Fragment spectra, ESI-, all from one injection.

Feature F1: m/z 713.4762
"78.9589","10" "O3P-"
"152.9957","9" "C3H6O5P-"
"255.2329","18" "C16H31O2-"
"279.2329","57" "C18H31O2-"
"281.2486","8" "C18H33O2-"
"713.4768","100" "precursor"
Annotation?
Ion C39H70O9P-, likely [M-H]- of C39H71O9P; structure open.

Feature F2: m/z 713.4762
"78.9589","9" "O3P-"
"152.9957","8" "C3H6O5P-"
"255.2330","23" "C16H31O2-"
"279.2329","65" "C18H31O2-"
"281.2483","7" "C18H33O2-"
"713.4764","100" "precursor"
Which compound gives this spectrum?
Best ion formula, uncertain: C39H70O9P-.

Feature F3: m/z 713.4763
"78.9590","43" "O3P-"
"152.9957","11" "C3H6O5P-"
"255.2331","38" "C16H31O2-"
"279.2329","100" "C18H31O2-"
"713.4774","62" "precursor"
Annotation?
Ion C39H70O9P-, likely [M-H]- of C39H71O9P; structure open.

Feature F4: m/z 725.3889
"78.9589","9" "O3P-"
"171.1028","21" "C9H15O3-"
"241.0121","10" "C6H10O8P-"
"255.2333","18" "C16H31O2-"
"725.3885","100" "precursor"
Identity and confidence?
A weak lead: PI 25:1;O, C34H63O14P, [M-H]-.

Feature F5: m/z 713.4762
"78.9589","8" "O3P-"
"152.9959","7" "C3H6O5P-"
"255.2332","22" "C16H31O2-"
"279.2331","61" "C18H31O2-"
"281.2484","6" "C18H33O2-"
"713.4769","100" "precursor"
Which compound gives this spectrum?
Ion C39H70O9P-, likely [M-H]- of C39H71O9P; structure open.

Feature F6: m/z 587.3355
"152.9959","32" "C3H6O5P-"
"171.1028","38" "C9H15O3-"
"279.2332","35" "C18H31O2-"
"587.3361","100" "precursor"
Annotation?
A weak lead: PA 27:3;O, C30H53O9P, [M-H]-.

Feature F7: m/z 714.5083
"78.9589","39" "O3P-"
"255.2330","38" "C16H31O2-"
"279.2330","100" "C18H31O2-"
"280.2364","12"
"714.5033","31" "precursor"
Best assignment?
Ion C39H73NO8P-, likely [M-H]- of C39H74NO8P; structure open. Class: Glycerophospholipids.

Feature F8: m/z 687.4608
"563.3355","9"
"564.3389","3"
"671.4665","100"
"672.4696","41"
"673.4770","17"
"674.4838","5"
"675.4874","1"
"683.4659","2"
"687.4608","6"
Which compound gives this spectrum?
Ion formula C37H68O9P-; adduct and structure open. This scan alone may not settle the call.

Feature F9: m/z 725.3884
"78.9589","10" "O3P-"
"171.1028","24" "C9H15O3-"
"241.0121","12" "C6H10O8P-"
"255.2331","20" "C16H31O2-"
"725.3881","100" "precursor"
Annotation?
A weak lead: PI 25:1;O, C34H63O14P, [M-H]-.

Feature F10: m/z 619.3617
"78.9589","90" "O3P-"
"96.9696","11" "H2O4P-"
"152.9958","16" "C3H6O5P-"
"255.2329","27" "C16H31O2-"
"619.3623","100" "precursor"
Best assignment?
A weak lead: PA 28:2;O2, C31H57O10P, [M-H]-.

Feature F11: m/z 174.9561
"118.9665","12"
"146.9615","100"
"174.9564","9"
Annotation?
Likely calcium adduct ion: CaC3H3O6-.

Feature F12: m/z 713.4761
"78.9589","12" "O3P-"
"152.9956","11" "C3H6O5P-"
"255.2328","22" "C16H31O2-"
"279.2328","64" "C18H31O2-"
"281.2475","9"
"374.2907","8"
"713.4746","100" "precursor"
Which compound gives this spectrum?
Ion C39H70O9P-, likely [M-H]- of C39H71O9P; structure open.

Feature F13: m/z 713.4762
"78.9589","8" "O3P-"
"152.9959","7" "C3H6O5P-"
"255.2332","22" "C16H31O2-"
"279.2331","67" "C18H31O2-"
"281.2487","6" "C18H33O2-"
"713.4765","100" "precursor"
What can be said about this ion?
Ion C39H70O9P-, likely [M-H]- of C39H71O9P; structure open.

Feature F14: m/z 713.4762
"78.9589","8" "O3P-"
"152.9960","7" "C3H6O5P-"
"255.2332","23" "C16H31O2-"
"279.2331","67" "C18H31O2-"
"281.2488","7" "C18H33O2-"
"713.4762","100" "precursor"
Identity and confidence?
Ion C39H70O9P-, likely [M-H]- of C39H71O9P; structure open. Class: Glycerophospholipids.

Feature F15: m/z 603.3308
"94.9808","8"
"96.9601","6"
"125.0972","5" "C8H13O-"
"152.9959","19" "C3H6O5P-"
"255.2333","100" "C16H31O2-"
"279.2332","13" "C18H31O2-"
"347.2264","22"
"603.3398","16"
What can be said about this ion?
Best ion formula, uncertain: C30H52O10P-.

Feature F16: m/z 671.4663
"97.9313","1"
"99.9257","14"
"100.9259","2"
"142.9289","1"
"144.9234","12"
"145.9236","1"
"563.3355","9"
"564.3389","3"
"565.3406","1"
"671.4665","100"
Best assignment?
Ion formula C37H68O8P-; adduct and structure open. This scan alone may not settle the call.

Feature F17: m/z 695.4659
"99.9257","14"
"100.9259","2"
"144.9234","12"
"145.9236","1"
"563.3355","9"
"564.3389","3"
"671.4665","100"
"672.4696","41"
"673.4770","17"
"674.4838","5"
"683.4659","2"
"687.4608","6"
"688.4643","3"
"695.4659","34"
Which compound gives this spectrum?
Ion formula C39H68O8P-; adduct and structure open. This scan alone may not settle the call.

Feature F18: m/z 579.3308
"78.9589","81" "O3P-"
"152.9959","25" "C3H6O5P-"
"255.2333","37" "C16H31O2-"
"579.3316","100" "precursor"
Annotation?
Likely the lipid PA 25:1;O2 (C28H53O10P, [M-H]-).

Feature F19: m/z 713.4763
"78.9589","37" "O3P-"
"152.9958","10" "C3H6O5P-"
"255.2330","39" "C16H31O2-"
"279.2330","100" "C18H31O2-"
"713.4781","62" "precursor"
Annotation?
Ion C39H70O9P-, likely [M-H]- of C39H71O9P; structure open.

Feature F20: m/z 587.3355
"152.9960","29" "C3H6O5P-"
"171.1028","34" "C9H15O3-"
"279.2332","33" "C18H31O2-"
"587.3359","100" "precursor"
Identity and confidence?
A weak lead: PA 27:3;O, C30H53O9P, [M-H]-.

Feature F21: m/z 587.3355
"152.9960","29" "C3H6O5P-"
"171.1027","37" "C9H15O3-"
"279.2329","34" "C18H31O2-"
"587.3360","100" "precursor"
Best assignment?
A weak lead: PA 27:3;O, C30H53O9P, [M-H]-.

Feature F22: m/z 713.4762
"78.9588","8" "O3P-"
"152.9958","7" "C3H6O5P-"
"255.2333","21" "C16H31O2-"
"279.2332","61" "C18H31O2-"
"281.2486","6" "C18H33O2-"
"713.4766","100" "precursor"
What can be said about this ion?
Ion C39H70O9P-, likely [M-H]- of C39H71O9P; structure open.

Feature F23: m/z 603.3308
"94.9809","7"
"96.9602","8"
"125.0972","5" "C8H13O-"
"152.9960","21" "C3H6O5P-"
"255.2334","100" "C16H31O2-"
"279.2334","14" "C18H31O2-"
"347.2267","24"
"585.3193","5" "C30H50O9P- (H2O lost)"
Best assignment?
Best ion formula, uncertain: C30H52O10P-.

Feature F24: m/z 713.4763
"78.9589","38" "O3P-"
"120.9695","6" "C2H2O4P-"
"152.9957","10" "C3H6O5P-"
"255.2328","38" "C16H31O2-"
"279.2328","100" "C18H31O2-"
"713.4768","55" "precursor"
What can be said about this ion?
Best ion formula, uncertain: C39H70O9P-.

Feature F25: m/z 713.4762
"78.9589","8" "O3P-"
"152.9959","7" "C3H6O5P-"
"255.2331","23" "C16H31O2-"
"279.2331","65" "C18H31O2-"
"281.2485","6" "C18H33O2-"
"713.4777","100" "precursor"
Annotation?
Ion C39H70O9P-, likely [M-H]- of C39H71O9P; structure open.

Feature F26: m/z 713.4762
"78.9589","8" "O3P-"
"152.9959","7" "C3H6O5P-"
"255.2332","23" "C16H31O2-"
"279.2332","68" "C18H31O2-"
"281.2486","7" "C18H33O2-"
"713.4778","100" "precursor"
Identity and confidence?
Ion C39H70O9P-, likely [M-H]- of C39H71O9P; structure open.

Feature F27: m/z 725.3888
"78.9590","12" "O3P-"
"171.1028","29" "C9H15O3-"
"241.0121","14" "C6H10O8P-"
"255.2332","22" "C16H31O2-"
"725.3878","100" "precursor"
What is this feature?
A weak lead: PI 25:1;O, C34H63O14P, [M-H]-.

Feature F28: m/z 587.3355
"152.9958","32" "C3H6O5P-"
"171.1028","41" "C9H15O3-"
"279.2327","32" "C18H31O2-"
"587.3358","100" "precursor"
What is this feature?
A weak lead: PA 27:3;O, C30H53O9P, [M-H]-.

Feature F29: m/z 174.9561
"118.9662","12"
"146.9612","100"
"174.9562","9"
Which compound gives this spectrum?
Likely calcium adduct ion: CaC3H3O6-.
